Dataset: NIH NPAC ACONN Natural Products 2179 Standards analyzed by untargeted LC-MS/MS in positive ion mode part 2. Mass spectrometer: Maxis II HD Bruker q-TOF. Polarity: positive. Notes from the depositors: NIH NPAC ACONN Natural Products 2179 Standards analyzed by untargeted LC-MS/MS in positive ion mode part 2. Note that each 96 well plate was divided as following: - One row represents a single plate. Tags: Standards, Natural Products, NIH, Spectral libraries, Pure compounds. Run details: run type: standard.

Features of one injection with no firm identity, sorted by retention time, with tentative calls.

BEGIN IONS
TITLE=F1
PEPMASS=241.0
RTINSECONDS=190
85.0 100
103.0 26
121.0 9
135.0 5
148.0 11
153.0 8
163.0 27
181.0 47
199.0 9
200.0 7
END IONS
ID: Reads as inorganic or metal-containing ion.

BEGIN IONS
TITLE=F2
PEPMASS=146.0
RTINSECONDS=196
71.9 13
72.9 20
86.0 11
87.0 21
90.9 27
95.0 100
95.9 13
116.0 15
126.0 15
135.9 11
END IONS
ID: Reads as inorganic or metal-containing ion. A better scan would help confirm this.

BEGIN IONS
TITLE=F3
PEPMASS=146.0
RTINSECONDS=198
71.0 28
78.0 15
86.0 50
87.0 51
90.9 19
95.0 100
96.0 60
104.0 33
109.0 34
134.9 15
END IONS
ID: Reads as inorganic or metal-containing ion. A better scan would help confirm this.

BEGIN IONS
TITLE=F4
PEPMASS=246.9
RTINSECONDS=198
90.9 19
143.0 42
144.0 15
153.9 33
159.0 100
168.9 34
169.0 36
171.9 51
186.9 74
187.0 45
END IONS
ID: Reads as inorganic or metal-containing ion. A better scan would help confirm this.

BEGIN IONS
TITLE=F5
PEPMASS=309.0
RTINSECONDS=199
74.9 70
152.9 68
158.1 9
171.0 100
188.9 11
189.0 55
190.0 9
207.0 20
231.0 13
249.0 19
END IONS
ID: Reads as inorganic or metal-containing ion.

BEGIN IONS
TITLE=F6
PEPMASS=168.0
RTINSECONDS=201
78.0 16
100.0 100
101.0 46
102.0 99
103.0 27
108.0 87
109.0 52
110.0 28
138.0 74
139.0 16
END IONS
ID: Probably not a sample metabolite as such: magnesium adduct ion, MgC5H8N2OS+.

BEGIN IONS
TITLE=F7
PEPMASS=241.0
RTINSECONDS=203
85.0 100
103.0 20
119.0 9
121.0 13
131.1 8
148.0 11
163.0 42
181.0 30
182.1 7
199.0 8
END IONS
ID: Reads as inorganic or metal-containing ion.

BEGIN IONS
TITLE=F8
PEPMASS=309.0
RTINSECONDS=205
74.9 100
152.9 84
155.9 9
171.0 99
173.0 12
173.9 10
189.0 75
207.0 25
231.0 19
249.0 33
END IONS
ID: Reads as inorganic or metal-containing ion.

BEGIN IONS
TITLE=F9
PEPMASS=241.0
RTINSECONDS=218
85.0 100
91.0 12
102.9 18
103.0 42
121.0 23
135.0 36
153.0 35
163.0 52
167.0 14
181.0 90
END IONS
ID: Reads as inorganic or metal-containing ion. A better scan would help confirm this.

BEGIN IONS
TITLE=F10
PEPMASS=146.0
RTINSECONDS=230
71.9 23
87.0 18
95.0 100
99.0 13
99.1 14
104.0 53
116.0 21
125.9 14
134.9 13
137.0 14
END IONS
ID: Reads as inorganic or metal-containing ion. A better scan would help confirm this.

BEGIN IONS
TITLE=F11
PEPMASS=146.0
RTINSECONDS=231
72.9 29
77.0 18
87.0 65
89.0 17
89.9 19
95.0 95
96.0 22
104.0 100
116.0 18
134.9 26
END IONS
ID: Reads as inorganic or metal-containing ion. A better scan would help confirm this.

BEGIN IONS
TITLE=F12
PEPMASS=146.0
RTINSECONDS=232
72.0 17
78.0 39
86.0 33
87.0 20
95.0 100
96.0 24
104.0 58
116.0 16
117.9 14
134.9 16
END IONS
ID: Reads as inorganic or metal-containing ion. A better scan would help confirm this.

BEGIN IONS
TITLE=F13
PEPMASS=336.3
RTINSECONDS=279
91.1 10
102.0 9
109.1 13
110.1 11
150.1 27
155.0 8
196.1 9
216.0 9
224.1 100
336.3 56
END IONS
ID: Ion formula probably C20H34NO3+.

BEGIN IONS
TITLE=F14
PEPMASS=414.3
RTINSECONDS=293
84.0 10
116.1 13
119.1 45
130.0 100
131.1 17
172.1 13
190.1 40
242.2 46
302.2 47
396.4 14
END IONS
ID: Likely formula C23H43NO5 ([M+H]+, ion C23H44NO5+).

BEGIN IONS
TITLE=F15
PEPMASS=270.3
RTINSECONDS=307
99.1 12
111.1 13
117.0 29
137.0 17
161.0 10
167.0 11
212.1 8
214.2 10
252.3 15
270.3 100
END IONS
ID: Ion formula probably C17H36NO+. A better scan would help confirm this.

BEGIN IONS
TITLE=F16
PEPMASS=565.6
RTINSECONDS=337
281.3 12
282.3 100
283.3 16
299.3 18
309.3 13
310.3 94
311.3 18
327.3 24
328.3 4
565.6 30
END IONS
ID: [M+H]+ of C36H72N2O2; probably N-[2-(hexadecanoylamino)ethyl]octadecanamide, CCCCCCCCCCCCCCCCCC(=O)NCCNC(=O)CCCCCCCCCCCCCCC or a near isomer. Likely class: Fatty Acyls.
Ranked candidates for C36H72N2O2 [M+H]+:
  N-[2-(hexadecanoylamino)ethyl]octadecanamide, CCCCCCCCCCCCCCCCCC(=O)NCCNC(=O)CCCCCCCCCCCCCCC, p=0.73
  not listed, p=0.27

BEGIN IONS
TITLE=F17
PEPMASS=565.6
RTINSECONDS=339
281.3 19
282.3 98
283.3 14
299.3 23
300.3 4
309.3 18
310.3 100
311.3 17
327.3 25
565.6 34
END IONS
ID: [M+H]+ of C36H72N2O2; probably N-[2-(hexadecanoylamino)ethyl]octadecanamide, CCCCCCCCCCCCCCCCCC(=O)NCCNC(=O)CCCCCCCCCCCCCCC or a near isomer. Likely class: Fatty Acyls.
Ranked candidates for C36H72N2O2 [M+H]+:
  N-[2-(hexadecanoylamino)ethyl]octadecanamide, CCCCCCCCCCCCCCCCCC(=O)NCCNC(=O)CCCCCCCCCCCCCCC, p=0.73
  not listed, p=0.27

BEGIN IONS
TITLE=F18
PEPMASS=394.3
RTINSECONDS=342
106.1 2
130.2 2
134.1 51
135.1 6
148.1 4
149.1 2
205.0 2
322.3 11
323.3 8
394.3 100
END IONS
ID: [M+H]+ of C28H43N, probably DODPA, CC(C)(C)CC(C)(C)c1ccc(Nc2ccc(C(C)(C)CC(C)(C)C)cc2)cc1.
Ranked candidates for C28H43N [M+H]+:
  DODPA, CC(C)(C)CC(C)(C)c1ccc(Nc2ccc(C(C)(C)CC(C)(C)C)cc2)cc1, p=0.75
  not listed, p=0.25

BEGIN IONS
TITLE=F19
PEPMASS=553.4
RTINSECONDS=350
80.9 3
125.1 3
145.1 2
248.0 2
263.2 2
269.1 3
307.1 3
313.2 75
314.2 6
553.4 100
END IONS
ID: Ion formula probably C30H58NaO5S+.
Ranked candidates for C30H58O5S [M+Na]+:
  Didodecyl 3,3'-sulphinylbispropionate, CCCCCCCCCCCCOC(=O)CC[S+]([O-])CCC(=O)OCCCCCCCCCCCC, p=0.37
  not listed, p=0.63

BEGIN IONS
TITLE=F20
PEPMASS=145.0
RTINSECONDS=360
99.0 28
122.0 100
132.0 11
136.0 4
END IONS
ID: Ion formula probably C5H2N2NaS+. A better scan would help confirm this.

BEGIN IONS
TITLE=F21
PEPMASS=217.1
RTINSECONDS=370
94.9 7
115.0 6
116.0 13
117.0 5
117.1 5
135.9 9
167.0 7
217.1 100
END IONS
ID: Reads as inorganic or metal-containing ion. A better scan would help confirm this.

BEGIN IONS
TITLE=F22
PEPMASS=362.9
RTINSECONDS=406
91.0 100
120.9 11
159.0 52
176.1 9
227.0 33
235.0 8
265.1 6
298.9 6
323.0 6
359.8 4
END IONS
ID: Reads as inorganic or metal-containing ion.

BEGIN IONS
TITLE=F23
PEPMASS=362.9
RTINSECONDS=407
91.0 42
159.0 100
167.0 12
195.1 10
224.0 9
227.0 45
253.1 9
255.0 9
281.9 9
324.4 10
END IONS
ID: Reads as inorganic or metal-containing ion.

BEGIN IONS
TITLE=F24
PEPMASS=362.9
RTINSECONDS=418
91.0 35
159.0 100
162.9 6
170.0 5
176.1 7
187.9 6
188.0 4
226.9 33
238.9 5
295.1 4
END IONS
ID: Reads as inorganic or metal-containing ion.

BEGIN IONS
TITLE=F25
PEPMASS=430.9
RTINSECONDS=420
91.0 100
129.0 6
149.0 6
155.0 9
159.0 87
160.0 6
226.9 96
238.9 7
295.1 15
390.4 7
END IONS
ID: Reads as inorganic or metal-containing ion.

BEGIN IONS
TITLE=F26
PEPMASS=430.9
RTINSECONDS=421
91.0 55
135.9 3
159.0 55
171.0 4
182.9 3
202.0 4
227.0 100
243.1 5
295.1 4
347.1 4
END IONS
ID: Reads as inorganic or metal-containing ion.

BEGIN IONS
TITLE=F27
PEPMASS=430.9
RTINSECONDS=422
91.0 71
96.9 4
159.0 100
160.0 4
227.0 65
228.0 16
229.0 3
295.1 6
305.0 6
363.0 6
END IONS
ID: Reads as inorganic or metal-containing ion.

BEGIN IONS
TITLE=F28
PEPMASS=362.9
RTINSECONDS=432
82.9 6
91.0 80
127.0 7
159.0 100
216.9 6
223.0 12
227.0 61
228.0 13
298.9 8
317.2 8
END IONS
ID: Reads as inorganic or metal-containing ion.

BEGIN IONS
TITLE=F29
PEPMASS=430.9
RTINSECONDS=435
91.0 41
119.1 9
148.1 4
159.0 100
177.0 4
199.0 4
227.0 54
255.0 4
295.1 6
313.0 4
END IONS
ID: Reads as inorganic or metal-containing ion.

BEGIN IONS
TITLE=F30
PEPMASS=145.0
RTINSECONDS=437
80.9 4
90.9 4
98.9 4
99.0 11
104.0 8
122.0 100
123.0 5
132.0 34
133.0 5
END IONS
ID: Probably not a sample metabolite as such: chromium adduct ion, CrC2H7NO3+.
